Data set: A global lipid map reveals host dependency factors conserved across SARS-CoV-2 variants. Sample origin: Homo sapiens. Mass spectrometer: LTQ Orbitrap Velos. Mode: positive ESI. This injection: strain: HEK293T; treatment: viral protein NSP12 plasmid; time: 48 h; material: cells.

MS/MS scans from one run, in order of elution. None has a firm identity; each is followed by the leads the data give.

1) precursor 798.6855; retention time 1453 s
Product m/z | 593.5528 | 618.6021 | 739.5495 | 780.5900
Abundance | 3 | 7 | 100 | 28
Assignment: Best ion formula, uncertain: C47H92NO8+. A better scan would help confirm this. Some main peaks are unassigned, so the spectrum may be mixed.

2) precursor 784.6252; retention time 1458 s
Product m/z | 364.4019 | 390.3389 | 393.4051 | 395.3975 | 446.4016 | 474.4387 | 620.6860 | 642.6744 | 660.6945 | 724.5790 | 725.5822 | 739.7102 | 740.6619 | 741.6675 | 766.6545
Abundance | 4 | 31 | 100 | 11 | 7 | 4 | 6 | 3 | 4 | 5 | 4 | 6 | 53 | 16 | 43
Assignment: Composition C45H87NO7P+; not identified further. A better scan would help confirm this. Some main peaks are unassigned, so the spectrum may be mixed.

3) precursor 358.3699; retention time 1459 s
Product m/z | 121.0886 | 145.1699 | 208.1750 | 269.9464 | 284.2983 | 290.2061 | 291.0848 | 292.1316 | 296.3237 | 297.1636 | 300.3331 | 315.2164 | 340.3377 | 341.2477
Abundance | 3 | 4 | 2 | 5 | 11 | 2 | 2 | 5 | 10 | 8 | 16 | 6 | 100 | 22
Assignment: Best ion formula, uncertain: C22H48NO2+. Some main peaks are unassigned, so the spectrum may be mixed.
